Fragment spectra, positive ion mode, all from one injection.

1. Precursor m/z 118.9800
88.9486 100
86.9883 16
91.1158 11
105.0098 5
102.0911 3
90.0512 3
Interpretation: Reads as inorganic or metal-containing ion. A better scan would help confirm this. Estimated probability 0.78. Elutes at 702 s.

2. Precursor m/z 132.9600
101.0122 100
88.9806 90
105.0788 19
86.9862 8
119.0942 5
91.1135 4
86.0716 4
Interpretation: Reads as inorganic or metal-containing ion. A better scan would help confirm this. Estimated probability 0.78. Elutes at 704 s.

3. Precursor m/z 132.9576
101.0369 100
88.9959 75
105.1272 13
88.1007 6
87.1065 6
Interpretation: Reads as inorganic or metal-containing ion. A better scan would help confirm this. Estimated probability 0.69. Elutes at 705 s.

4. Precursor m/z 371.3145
259.2403 100 C19H31+
129.0743 50
147.0814 37 C10H11O+
241.1691 37
311.0759 15
111.0897 14
339.1832 11
353.2623 5
Interpretation: Best ion formula, uncertain: C22H43O4+. A better scan would help confirm this. Estimated probability 0.76. Elutes at 704 s.

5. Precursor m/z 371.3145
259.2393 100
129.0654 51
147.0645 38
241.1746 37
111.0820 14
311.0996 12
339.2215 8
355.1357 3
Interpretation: Best ion formula, uncertain: C22H43O4+. A better scan would help confirm this. Much of the strong signal is not assigned to this ion. Elutes at 705 s.

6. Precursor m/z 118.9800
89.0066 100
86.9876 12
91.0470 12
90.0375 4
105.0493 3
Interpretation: Reads as inorganic or metal-containing ion. A better scan would help confirm this. Estimated probability 0.78. Elutes at 705 s.

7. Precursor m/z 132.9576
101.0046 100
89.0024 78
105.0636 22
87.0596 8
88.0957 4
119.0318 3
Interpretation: Reads as inorganic or metal-containing ion. A better scan would help confirm this. Estimated probability 0.76. Elutes at 703 s.

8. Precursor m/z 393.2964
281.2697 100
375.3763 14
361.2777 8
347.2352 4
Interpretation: Best ion formula, uncertain: C22H42NaO4+. Another ion of the same compound would help confirm this. Elutes at 703 s.

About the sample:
Organism: Homo sapiens
Acquired on: LTQ Orbitrap Velos (Thermo Scientific)
Preparation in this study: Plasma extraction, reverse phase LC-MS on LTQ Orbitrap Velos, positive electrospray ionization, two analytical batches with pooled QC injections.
Material: maternal plasma
Title: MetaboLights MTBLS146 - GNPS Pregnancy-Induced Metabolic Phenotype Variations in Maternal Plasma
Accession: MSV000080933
